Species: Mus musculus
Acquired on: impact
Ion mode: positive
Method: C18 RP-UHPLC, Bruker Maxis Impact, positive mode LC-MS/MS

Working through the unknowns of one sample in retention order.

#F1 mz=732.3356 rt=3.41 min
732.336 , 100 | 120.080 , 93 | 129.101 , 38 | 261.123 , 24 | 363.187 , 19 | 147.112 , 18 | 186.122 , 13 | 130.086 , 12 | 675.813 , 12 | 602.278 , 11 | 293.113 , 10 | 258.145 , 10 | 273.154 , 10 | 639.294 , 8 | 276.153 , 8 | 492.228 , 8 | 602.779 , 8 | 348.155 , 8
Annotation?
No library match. No formula scored well. By mass alone: 130.086 C6H12NO2+.

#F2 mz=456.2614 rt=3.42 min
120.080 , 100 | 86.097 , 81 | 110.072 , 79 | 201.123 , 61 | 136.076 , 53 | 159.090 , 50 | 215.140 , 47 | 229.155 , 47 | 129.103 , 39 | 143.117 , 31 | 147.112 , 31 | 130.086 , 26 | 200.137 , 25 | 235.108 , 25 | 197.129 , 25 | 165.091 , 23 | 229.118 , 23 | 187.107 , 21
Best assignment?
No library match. Formula candidates: C27H35N3NaO2+ (score 0.09, explains 94%). By mass alone: 136.076 C8H10NO+, 130.086 C6H12NO2+, 86.097 C5H12N+. Commonly read as 136.076 (tyrosine immonium), 86.097 (leucine or isoleucine immonium), though other structures fit.

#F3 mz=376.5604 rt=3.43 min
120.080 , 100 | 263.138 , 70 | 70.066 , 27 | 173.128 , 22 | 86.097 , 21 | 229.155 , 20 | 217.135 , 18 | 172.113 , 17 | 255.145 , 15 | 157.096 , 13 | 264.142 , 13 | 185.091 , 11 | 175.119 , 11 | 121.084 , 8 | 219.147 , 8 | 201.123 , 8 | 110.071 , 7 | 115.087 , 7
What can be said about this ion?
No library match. No formula scored well. By mass alone: 115.087 C5H11N2O+, 86.097 C5H12N+. Commonly read as 86.097 (leucine or isoleucine immonium), though other structures fit.

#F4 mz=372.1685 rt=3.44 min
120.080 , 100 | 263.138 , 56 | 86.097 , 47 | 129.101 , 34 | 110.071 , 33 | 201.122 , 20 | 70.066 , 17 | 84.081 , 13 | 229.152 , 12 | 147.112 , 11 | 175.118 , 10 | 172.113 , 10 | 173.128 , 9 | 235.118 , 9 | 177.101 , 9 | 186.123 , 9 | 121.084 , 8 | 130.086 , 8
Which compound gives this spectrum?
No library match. No formula scored well. By mass alone: 130.086 C6H12NO2+, 86.097 C5H12N+, 84.081 C5H10N+. Commonly read as 86.097 (leucine or isoleucine immonium), though other structures fit.

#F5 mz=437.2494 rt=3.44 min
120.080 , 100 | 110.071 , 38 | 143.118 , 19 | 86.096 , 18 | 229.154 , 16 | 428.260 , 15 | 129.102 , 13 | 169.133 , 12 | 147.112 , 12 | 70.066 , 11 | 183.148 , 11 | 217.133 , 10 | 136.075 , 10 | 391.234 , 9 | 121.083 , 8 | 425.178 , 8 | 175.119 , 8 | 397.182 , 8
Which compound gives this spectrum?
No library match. No formula scored well. By mass alone: 143.118 C7H15N2O+, 86.096 C5H12N+. Commonly read as 86.096 (leucine or isoleucine immonium), though other structures fit.

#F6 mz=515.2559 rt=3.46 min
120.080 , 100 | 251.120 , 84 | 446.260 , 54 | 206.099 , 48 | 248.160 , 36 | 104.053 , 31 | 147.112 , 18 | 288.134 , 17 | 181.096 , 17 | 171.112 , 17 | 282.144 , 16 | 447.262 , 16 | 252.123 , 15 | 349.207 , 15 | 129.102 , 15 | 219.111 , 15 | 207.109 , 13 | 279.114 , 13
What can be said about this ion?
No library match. Formula candidates: C28H39N2O5S+ (score 0.23, explains 96%).

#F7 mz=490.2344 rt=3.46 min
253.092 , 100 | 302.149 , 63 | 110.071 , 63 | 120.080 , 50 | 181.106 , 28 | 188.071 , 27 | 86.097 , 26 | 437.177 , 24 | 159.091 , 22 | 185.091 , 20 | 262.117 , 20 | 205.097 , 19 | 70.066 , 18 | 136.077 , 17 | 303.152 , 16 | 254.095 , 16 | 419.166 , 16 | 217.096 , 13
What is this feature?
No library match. No formula scored well. By mass alone: 159.091 C10H11N2+, 110.071 C5H8N3+, 86.097 C5H12N+. Commonly read as 159.091 (tryptophan immonium), 110.071 (histidine immonium), 86.097 (leucine or isoleucine immonium), though other structures fit.

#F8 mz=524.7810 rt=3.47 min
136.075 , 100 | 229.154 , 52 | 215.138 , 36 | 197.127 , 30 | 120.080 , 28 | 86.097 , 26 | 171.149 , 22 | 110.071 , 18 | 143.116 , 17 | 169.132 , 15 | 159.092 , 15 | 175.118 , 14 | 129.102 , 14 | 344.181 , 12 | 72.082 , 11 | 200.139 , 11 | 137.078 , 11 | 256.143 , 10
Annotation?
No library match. No formula scored well. By mass alone: 171.149 C9H19N2O+, 159.092 C10H11N2+, 110.071 C5H8N3+, 86.097 C5H12N+. Commonly read as 110.071 (histidine immonium), 86.097 (leucine or isoleucine immonium), though other structures fit.

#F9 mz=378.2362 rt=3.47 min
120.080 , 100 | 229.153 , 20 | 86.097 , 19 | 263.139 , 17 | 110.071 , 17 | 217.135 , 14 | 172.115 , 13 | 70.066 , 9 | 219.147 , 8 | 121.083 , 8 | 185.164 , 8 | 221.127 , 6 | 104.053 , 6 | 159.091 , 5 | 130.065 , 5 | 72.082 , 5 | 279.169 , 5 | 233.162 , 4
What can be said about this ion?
C20H32N3O4+; most likely C20H31N3O4 as [M+H]+. No structure assigned. (p = 0.94).
Chance of each structure for C20H31N3O4 [M+H]+: Phe-Val-Ile, CCC(C)C(NC(=O)C(NC(=O)C(N)Cc1ccccc1)C(C)C)C(=O)O: 0.05; Phe-Leu-Val, CC(C)CC(NC(=O)C(N)Cc1ccccc1)C(=O)NC(C(=O)O)C(C)C: 0.05; Phe-Ile-Val, CCC(C)C(NC(=O)C(N)Cc1ccccc1)C(=O)NC(C(=O)O)C(C)C: 0.04; other: 0.86
Annotated peaks: 72.082 C4H10N+; 86.097 C5H12N+; 110.071 C5H8N3+; 130.065 C9H8N+; 159.091 C10H11N2+; 185.164 C10H21N2O+ (loss of C10H11NO3); 221.127 C12H17N2O2+ (loss of C8H15NO2); 229.153 C11H21N2O3+ (loss of C9H11NO); 263.139 C14H19N2O3+ (loss of C6H13NO); 279.169 C15H23N2O3+ (loss of C5H9NO)

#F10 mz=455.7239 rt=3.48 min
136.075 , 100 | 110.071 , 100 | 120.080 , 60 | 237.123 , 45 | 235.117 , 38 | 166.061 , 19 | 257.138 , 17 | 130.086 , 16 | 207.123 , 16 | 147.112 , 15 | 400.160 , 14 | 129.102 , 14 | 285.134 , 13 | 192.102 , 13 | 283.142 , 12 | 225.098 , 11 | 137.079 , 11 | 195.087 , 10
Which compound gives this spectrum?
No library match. No formula scored well. By mass alone: 110.071 C5H8N3+. Commonly read as 110.071 (histidine immonium), though other structures fit.

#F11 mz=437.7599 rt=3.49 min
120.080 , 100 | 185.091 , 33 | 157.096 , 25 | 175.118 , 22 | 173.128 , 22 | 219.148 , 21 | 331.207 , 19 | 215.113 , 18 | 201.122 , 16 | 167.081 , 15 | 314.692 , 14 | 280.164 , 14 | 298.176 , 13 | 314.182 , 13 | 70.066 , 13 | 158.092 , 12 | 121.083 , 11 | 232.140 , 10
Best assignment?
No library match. No formula scored well. By mass alone: 173.128 C8H17N2O2+.

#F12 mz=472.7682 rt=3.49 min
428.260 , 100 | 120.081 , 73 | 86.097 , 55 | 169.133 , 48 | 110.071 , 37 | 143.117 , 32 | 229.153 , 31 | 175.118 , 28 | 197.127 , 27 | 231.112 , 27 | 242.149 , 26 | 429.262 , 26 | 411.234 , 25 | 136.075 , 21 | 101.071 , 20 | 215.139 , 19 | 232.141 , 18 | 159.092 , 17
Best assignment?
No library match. No formula scored well. By mass alone: 159.092 C10H11N2+, 110.071 C5H8N3+, 101.071 C4H9N2O+, 86.097 C5H12N+. Commonly read as 159.092 (tryptophan immonium), 110.071 (histidine immonium), 86.097 (leucine or isoleucine immonium), though other structures fit.

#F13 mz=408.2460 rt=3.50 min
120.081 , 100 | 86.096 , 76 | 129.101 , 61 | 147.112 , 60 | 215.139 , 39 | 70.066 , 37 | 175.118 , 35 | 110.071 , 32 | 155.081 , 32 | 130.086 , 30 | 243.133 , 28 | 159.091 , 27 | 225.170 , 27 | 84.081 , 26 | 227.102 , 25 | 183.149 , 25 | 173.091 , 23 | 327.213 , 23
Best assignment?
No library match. No formula scored well. By mass alone: 173.091 C7H13N2O3+, 159.091 C10H11N2+, 155.081 C7H11N2O2+, 130.086 C6H12NO2+, 86.096 C5H12N+, 84.081 C5H10N+. Commonly read as 159.091 (tryptophan immonium), 86.096 (leucine or isoleucine immonium), 84.081 (lysine or pipecolate immonium), though other structures fit.

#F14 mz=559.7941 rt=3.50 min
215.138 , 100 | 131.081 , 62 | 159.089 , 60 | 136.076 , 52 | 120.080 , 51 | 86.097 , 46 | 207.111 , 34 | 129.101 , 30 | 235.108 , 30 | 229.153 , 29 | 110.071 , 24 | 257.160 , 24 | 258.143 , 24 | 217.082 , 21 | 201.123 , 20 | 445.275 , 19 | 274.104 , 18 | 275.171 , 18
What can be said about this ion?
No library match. No formula scored well. By mass alone: 136.076 C8H10NO+, 131.081 C5H11N2O2+, 110.071 C5H8N3+, 86.097 C5H12N+. Commonly read as 136.076 (tyrosine immonium), 110.071 (histidine immonium), 86.097 (leucine or isoleucine immonium), though other structures fit.

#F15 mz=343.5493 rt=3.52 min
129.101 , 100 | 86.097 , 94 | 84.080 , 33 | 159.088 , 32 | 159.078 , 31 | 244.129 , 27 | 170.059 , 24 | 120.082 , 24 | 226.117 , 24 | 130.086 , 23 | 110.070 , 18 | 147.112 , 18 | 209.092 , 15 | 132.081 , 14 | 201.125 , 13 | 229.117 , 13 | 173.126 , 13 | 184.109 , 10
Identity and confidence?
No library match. No formula scored well. By mass alone: 132.081 C9H10N+, 130.086 C6H12NO2+, 86.097 C5H12N+, 84.080 C5H10N+. Commonly read as 86.097 (leucine or isoleucine immonium), 84.080 (lysine or pipecolate immonium), though other structures fit.

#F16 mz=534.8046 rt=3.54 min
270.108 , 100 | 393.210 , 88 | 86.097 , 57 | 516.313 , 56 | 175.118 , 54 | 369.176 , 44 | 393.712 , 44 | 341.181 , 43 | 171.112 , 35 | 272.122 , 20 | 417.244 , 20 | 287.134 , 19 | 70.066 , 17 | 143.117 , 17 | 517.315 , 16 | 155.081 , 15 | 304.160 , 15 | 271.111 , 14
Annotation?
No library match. No formula scored well. By mass alone: 155.081 C7H11N2O2+, 86.097 C5H12N+. Commonly read as 86.097 (leucine or isoleucine immonium), though other structures fit.

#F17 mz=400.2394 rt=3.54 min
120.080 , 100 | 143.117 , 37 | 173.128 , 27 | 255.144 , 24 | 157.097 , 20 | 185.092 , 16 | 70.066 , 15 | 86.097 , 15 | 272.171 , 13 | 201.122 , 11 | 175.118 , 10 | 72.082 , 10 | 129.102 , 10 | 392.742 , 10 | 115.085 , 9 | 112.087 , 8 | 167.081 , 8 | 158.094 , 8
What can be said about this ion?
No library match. No formula scored well. By mass alone: 173.128 C8H17N2O2+, 157.097 C7H13N2O2+, 86.097 C5H12N+.

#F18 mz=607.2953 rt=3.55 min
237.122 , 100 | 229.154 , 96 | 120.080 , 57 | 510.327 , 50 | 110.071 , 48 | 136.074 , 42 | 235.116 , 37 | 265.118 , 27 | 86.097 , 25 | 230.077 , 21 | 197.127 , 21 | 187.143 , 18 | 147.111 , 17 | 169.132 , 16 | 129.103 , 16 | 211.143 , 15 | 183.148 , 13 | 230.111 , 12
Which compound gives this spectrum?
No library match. No formula scored well. By mass alone: 110.071 C5H8N3+, 86.097 C5H12N+. Commonly read as 110.071 (histidine immonium), 86.097 (leucine or isoleucine immonium), though other structures fit.

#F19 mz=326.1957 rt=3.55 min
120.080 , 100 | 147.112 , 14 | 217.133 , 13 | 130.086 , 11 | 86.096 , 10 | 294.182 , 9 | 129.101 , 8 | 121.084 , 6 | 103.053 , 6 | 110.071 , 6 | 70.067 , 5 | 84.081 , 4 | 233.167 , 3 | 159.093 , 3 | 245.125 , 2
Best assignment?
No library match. No formula scored well. By mass alone: 130.086 C6H12NO2+, 86.096 C5H12N+.

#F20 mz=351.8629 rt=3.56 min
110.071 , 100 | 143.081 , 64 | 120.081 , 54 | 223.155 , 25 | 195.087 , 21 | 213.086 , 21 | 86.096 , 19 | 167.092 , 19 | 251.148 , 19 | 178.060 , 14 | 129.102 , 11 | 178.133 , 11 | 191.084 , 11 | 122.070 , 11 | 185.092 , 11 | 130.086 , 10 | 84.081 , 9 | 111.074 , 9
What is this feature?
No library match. No formula scored well. By mass alone: 143.081 C6H11N2O2+, 130.086 C6H12NO2+, 122.070 C6H8N3+, 110.071 C5H8N3+, 86.096 C5H12N+. Commonly read as 110.071 (histidine immonium), 86.096 (leucine or isoleucine immonium), though other structures fit.

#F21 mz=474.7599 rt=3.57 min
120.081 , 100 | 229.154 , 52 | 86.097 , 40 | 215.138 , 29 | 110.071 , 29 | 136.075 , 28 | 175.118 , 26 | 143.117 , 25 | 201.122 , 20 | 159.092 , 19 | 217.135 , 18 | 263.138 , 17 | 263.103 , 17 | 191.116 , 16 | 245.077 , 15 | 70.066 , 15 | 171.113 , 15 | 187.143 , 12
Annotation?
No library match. No formula scored well. By mass alone: 86.097 C5H12N+. Commonly read as 86.097 (leucine or isoleucine immonium), though other structures fit.

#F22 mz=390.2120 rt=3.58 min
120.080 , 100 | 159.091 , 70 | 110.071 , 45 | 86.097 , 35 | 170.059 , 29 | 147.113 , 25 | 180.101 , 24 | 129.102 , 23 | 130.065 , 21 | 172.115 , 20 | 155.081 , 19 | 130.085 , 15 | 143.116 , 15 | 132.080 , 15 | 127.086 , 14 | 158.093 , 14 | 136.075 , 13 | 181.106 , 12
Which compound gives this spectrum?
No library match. No formula scored well. By mass alone: 159.091 C10H11N2+, 155.081 C7H11N2O2+, 136.075 C8H10NO+, 132.080 C9H10N+, 130.065 C9H8N+, 86.097 C5H12N+. Commonly read as 159.091 (tryptophan immonium), 130.065 (indole methylene), 86.097 (leucine or isoleucine immonium), though other structures fit.

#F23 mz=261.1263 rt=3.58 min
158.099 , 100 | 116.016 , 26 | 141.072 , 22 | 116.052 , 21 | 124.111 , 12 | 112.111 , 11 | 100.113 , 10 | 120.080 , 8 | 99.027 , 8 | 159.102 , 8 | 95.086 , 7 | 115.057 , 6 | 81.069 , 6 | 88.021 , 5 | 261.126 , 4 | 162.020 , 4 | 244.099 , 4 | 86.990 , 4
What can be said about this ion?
[M+H]+ of C11H20N2O3S; probably 2-[(2-pentyl-1,3-thiazolidine-4-carbonyl)amino]acetic acid, CCCCCC1NC(C(=O)NCC(=O)O)CS1 or a near isomer. (p = 0.76).
Chance of each structure for C11H20N2O3S [M+H]+: 2-[(2-pentyl-1,3-thiazolidine-4-carbonyl)amino]acetic acid, CCCCCC1NC(C(=O)NCC(=O)O)CS1: 0.76; other: 0.24
Annotated peaks: 81.069 C6H9+ (loss of C5H12N2O3S); 86.990 C3H3OS+ (loss of C8H18N2O2); 88.021 C3H6NS+ (loss of C8H15NO3); 95.086 C7H11+ (loss of C4H10N2O3S); 99.027 C5H7S+ (loss of C6H14N2O3); 115.057 C6H11S+ (loss of C5H10N2O3); 116.016 C4H6NOS+ (loss of C7H15NO2); 116.052 C5H10NS+ (loss of C6H11NO3); 124.111 C8H14N+ (loss of C3H7NO3S); 141.072 C8H13S+ (loss of C3H8N2O3); 158.099 C8H16NS+ (loss of C3H5NO3); 244.099 C11H18NO3S+ (loss of NH3); 261.126 precursor

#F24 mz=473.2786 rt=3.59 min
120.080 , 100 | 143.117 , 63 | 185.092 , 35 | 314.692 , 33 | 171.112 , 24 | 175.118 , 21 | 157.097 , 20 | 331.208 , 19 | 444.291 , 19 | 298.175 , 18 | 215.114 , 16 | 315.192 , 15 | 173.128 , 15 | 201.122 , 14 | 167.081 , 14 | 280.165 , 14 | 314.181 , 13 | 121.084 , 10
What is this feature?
C22H41N4O5S+; most likely C22H40N4O5S as [M+H]+. No structure assigned. This scan alone may not settle the call. (p = 0.81).
Annotated peaks: 143.117 C7H15N2O+; 157.097 C7H13N2O2+; 167.081 C8H11N2O2+; 171.112 C8H15N2O2+; 173.128 C8H17N2O2+; 175.118 C6H15N4O2+; 185.092 C8H13N2O3+; 201.122 C9H17N2O3+; 215.114 C8H15N4O3+; 280.165 C14H22N3O3+ (loss of C8H19NO2S); 298.175 C14H24N3O4+ (loss of C8H17NOS); 315.192 C15H27N2O5+ (loss of C7H14N2S)

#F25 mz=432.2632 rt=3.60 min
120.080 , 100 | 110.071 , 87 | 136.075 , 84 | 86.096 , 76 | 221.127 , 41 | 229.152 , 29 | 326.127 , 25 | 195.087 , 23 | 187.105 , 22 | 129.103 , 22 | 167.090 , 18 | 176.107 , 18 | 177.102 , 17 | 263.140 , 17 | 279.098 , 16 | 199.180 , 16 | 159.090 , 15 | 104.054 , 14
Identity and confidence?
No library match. No formula scored well. By mass alone: 110.071 C5H8N3+, 86.096 C5H12N+. Commonly read as 110.071 (histidine immonium), 86.096 (leucine or isoleucine immonium), though other structures fit.
